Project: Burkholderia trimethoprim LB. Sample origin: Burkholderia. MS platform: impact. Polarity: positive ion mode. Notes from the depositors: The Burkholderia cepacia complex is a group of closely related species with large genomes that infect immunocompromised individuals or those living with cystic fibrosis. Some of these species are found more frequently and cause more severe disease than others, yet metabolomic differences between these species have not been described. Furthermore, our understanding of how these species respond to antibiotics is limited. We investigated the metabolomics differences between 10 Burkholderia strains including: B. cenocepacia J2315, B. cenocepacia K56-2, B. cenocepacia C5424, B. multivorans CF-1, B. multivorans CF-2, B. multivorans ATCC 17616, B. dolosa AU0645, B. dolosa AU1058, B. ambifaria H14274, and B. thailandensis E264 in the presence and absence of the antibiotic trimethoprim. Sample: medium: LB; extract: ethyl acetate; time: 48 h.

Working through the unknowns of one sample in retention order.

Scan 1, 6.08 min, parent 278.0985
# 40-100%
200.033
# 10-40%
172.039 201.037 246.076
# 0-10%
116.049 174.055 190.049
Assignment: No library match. Formula candidates: C10H20N3O2S2+ (84% of fragment height).

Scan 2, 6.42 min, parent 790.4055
# 40-100%
229.154 [C11H21N2O3+] 383.228 790.412 [precursor]
# 10-40%
70.065 [C4H8N+] 120.080 [C8H10N+] 136.075 [C8H10NO+] 155.081 [C7H11N2O2+] 233.128 [C13H17N2O2+] 245.127 [C14H17N2O2+] 261.123 [C14H17N2O3+] 286.176
# 0-10%
127.086 [C6H11N2O+] 217.132 [C13H17N2O+] 230.157 252.133 [C12H18N3O3+] 270.145 287.179 337.222 384.231 390.181 406.195 408.192
Assignment: [M+H]+ of C41H55N7O9; probably CCC(C)C(NC(=O)C1CCCN1C(=O)CNC(=O)C1CCCN1C(=O)C(Cc1ccccc1)NC(=O)C1CCCN1C(=O)C(N)Cc1ccc(O)cc1)C(=O)O or a near isomer. (p = 0.73).
Possible structures for C41H55N7O9 [M+H]+ (probability): CCC(C)C(NC(=O)C1CCCN1C(=O)CNC(=O)C1CCCN1C(=O)C(Cc1ccccc1)NC(=O)C1CCCN1C(=O)C(N)Cc1ccc(O)cc1)C(=O)O, p=0.73 | other, p=0.27

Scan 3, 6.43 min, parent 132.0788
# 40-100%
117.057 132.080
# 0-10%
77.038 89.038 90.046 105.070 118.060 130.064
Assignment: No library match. Formula: undetermined. By mass alone: 105.070 C8H9+, 89.038 C7H5+, 77.038 C6H5+.

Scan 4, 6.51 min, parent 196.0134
# 40-100%
117.057 152.026 [C8H7ClN+]
# 10-40%
150.010 [C8H5ClN+] 154.024 178.005 [C9H5ClNO+] 196.015 [precursor]
# 0-10%
70.065 72.081 98.060 118.060 123.000 [C7H4Cl+] 151.017 153.029 154.073 169.134 180.002
Assignment: Ion C9H7ClNO2+, likely [M+H]+ of C9H6ClNO2; structure open. (p = 0.89).
Possible structures for C9H6ClNO2 [M+H]+ (probability): 5-Chloroindole-2-carboxylic acid, O=C(O)c1cc2cc(Cl)ccc2[nH]1, p=0.11 | other, p=0.89

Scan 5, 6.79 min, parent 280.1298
# 40-100%
173.083 280.133 [precursor]
# 10-40%
144.081 [C10H10N+] 174.089
# 0-10%
107.049 [C7H7O+] 130.065 [C9H8N+] 175.092 186.055 [C11H8NO2+] 186.092 [C12H12NO+]
Assignment: Best ion formula, uncertain: C16H19NNaO2+. Another ion of the same compound would help confirm this. (p = 0.86)

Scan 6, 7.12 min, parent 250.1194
# 40-100%
250.122 [precursor]
# 10-40%
118.065 [C8H8N+] 144.081 [C10H10N+] 172.075 [C11H10NO+]
# 0-10%
91.054 [C7H7+]
Assignment: Ion C17H16NO+, likely [M+H]+ of C17H15NO; structure open. (p = 0.89)

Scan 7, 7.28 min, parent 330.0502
# 40-100%
144.044 [C9H6NO+]
# 10-40%
111.984 [C4H2NOS+] 141.011 [C5H5N2OS+] 284.049 [C14H10N3O2S+] 330.054 [precursor]
# 0-10%
129.995 [C4H4NO2S+] 145.047 187.017 273.033 [C13H9N2O3S+]
Assignment: Ion C15H12N3O4S+, likely [M+H]+ of C15H11N3O4S; structure open. (p = 0.73).
Possible structures for C15H11N3O4S [M+H]+ (probability): Indolokine A3, O=C(O)CNC(=O)c1csc(C(=O)c2c[nH]c3ccccc23)n1, p=0.30 | other, p=0.70

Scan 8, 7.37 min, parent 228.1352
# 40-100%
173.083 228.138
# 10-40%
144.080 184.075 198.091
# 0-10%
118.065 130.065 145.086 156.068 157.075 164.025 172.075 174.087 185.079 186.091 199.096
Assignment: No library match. Formula: undetermined. By mass alone: 118.065 C8H8N+.

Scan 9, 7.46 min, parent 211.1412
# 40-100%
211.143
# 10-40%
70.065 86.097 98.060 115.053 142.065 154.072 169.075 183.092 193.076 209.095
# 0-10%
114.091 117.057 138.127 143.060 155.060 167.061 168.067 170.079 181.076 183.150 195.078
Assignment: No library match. Formula: undetermined. By mass alone: 86.097 C5H12N+, 70.065 C4H8N+.

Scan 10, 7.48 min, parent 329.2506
# 40-100%
329.254 [precursor]
# 10-40%
70.065 [C4H8N+] 112.086 [C5H10N3+] 116.070 [C5H10NO2+] 158.092 [C6H12N3O2+] 175.118 [C6H15N4O2+]
# 0-10%
85.100 [C6H13+] 95.085 [C7H11+] 114.103 [C5H12N3+] 115.086 [C5H11N2O+] 130.096 270.207 [C15H28NO3+]
Assignment: Tentatively C10:0 N-Acyl Arginine, CCCCCCCCCC(=O)NC(CCCNC(=N)N)C(=O)O or a related isomer (C16H32N4O3, [M+H]+). The candidate was generated in silico. (p = 0.78).
Possible structures for C16H32N4O3 [M+H]+ (probability): C10:0 N-Acyl Arginine, CCCCCCCCCC(=O)NC(CCCNC(=N)N)C(=O)O (in silico), p=0.78 | other, p=0.22

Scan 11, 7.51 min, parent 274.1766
# 40-100%
173.083 256.169 [C17H22NO+] 274.179 [precursor]
# 10-40%
174.088 184.075 186.090 [C12H12NO+] 198.090 257.172
# 0-10%
144.044 [C9H6NO+] 144.080 [C10H10N+] 172.075 [C11H10NO+] 187.096 199.097 200.106 [C13H14NO+] 272.164
Assignment: Ion C17H24NO2+, likely [M+H]+ of C17H23NO2; structure open. (p = 0.78)

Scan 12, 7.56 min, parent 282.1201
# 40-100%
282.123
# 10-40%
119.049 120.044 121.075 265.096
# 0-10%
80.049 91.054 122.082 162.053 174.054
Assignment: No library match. Formula candidates: C14H17N3NaO2+ (100% of fragment height). By mass alone: 91.054 C7H7+, 80.049 C5H6N+.

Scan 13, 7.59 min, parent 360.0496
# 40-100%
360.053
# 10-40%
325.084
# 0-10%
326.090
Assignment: Ion C20H11ClN3O2+, likely [M+H]+ of C20H10ClN3O2; structure open. (p = 0.73).
Possible structures for C20H10ClN3O2 [M+H]+ (probability): O=C1NC(=O)c2c1c1c3ccccc3[nH]c1c1[nH]c3cc(Cl)ccc3c21, p=0.04 | O=C1NC(=O)c2c1c1c3ccccc3[nH]c1c1[nH]c3c(Cl)cccc3c21, p=0.04 | Tjipanazole M, O=C1NC(=O)c2c1c1c3ccccc3[nH]c1c1[nH]c3ccc(Cl)cc3c21, p=0.03 | other, p=0.89

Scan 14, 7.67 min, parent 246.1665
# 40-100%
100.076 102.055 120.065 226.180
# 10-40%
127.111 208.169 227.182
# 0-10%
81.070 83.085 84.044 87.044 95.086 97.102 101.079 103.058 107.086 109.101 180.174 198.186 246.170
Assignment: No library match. Formula: undetermined.

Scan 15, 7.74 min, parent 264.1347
# 40-100%
173.083 264.138 [precursor]
# 10-40%
144.080 [C10H10N+] 174.087
# 0-10%
120.044 [C7H6NO+]
Assignment: Tentatively 2-[(E)-hept-2-enyl]-1H-quinolin-4-one, CCCCC=CCc1cc(=O)c2ccccc2[nH]1 (C16H19NO, [M+Na]+). Class: Quinolines and derivatives. Another ion of the same compound would help confirm this. (p = 0.62)

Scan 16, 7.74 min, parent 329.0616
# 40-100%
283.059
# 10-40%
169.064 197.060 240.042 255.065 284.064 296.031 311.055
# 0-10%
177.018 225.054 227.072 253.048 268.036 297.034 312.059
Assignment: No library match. Formula candidates: C15H14NaO7+ (100% of fragment height). Top candidate: [M+Na]+ of C15H14O7. Under C15H14NaO7+: main product ions: 311.055 C15H12NaO6+, 283.059 C14H12NaO5+, 227.072 C14H11O3+, 197.060 C13H9O2+, 177.018 C9H5O4+, 169.064 C12H9O+.

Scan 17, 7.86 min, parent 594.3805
# 40-100%
70.065 [C4H8N+] 229.154 [C11H21N2O3+]
# 10-40%
183.149 [C10H19N2O+] 230.157 253.154 [C13H21N2O3+] 366.238 [C19H32N3O4+] 439.290 [C22H39N4O5+]
# 0-10%
156.101 [C8H14NO2+] 211.143 440.294 594.384 [precursor]
Assignment: Ion C30H52N5O7+, likely [M+H]+ of C30H51N5O7; structure open. This scan alone may not settle the call. (p = 0.75)

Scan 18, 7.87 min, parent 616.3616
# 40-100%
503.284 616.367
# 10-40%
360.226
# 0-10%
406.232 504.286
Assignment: Best ion formula, uncertain: C30H51N5NaO7+. Another ion of the same compound would help confirm this. (p = 0.71)

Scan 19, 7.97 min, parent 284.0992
# 40-100%
167.060 [C11H7N2+] 185.070 [C11H9N2O+] 284.102 [precursor]
# 10-40%
168.063 195.054 [C12H7N2O+] 213.066 [C12H9N2O2+] 238.097 [C14H12N3O+]
# 0-10%
119.049 [C8H7O+] 140.049 [C10H6N+] 146.023 186.073 239.099 282.169
Assignment: Tentatively 2-(9H-pyrido[3,4-b]indole-3-carbonylamino)propanoic acid, CC(NC(=O)c1cc2c(cn1)[nH]c1ccccc12)C(=O)O (C15H13N3O3, [M+H]+). (p = 0.51).
Possible structures for C15H13N3O3 [M+H]+ (probability): 2-(9H-pyrido[3,4-b]indole-3-carbonylamino)propanoic acid, CC(NC(=O)c1cc2c(cn1)[nH]c1ccccc12)C(=O)O, p=0.51 | CC(NC(=O)c1nccc2c1[nH]c1ccccc12)C(=O)O (in silico), p=0.08 | other, p=0.41

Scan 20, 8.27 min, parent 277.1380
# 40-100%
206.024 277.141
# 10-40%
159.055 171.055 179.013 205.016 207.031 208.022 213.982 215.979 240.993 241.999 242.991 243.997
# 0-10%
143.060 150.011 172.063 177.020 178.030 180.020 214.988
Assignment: Composition C14H22NaO4+; not identified further. Another ion of the same compound would help confirm this. Some main peaks are unassigned, so the spectrum may be mixed.

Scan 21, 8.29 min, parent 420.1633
# 40-100%
119.049 [C8H7O+]
# 10-40%
120.052 231.123 [C12H15N4O+] 261.078 [C15H9N4O+] 265.107 [C15H13N4O+] 420.165 [precursor]
# 0-10%
91.054 [C7H7+] 118.040 [C6H4N3+] 146.036 [C7H4N3O+] 175.060 [C8H7N4O+] 283.118 [C15H15N4O2+]
Assignment: Ion C22H22N5O4+, likely [M+H]+ of C22H21N5O4; structure open. This scan alone may not settle the call. (p = 0.74)

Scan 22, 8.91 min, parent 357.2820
# 40-100%
357.285 [precursor]
# 10-40%
70.065 [C4H8N+] 112.087 [C5H10N3+] 116.070 [C5H10NO2+] 158.092 [C6H12N3O2+] 175.119 [C6H15N4O2+]
# 0-10%
72.080 [C4H10N+] 81.070 [C6H9+] 83.085 [C6H11+] 95.086 [C7H11+] 109.100 [C8H13+] 114.102 [C5H12N3+] 115.086 [C5H11N2O+] 130.097 [C5H12N3O+] 200.200 [C12H26NO+] 298.237 [C17H32NO3+] 340.259 [C18H34N3O3+]
Assignment: Tentatively Arg-C12:0, CCCCCCCCCCCC(=O)NC(CCCNC(=N)N)C(=O)O or a related isomer (C18H36N4O3, [M+H]+). (p = 0.68).
Possible structures for C18H36N4O3 [M+H]+ (probability): Arg-C12:0, CCCCCCCCCCCC(=O)NC(CCCNC(=N)N)C(=O)O, p=0.68 | other, p=0.32
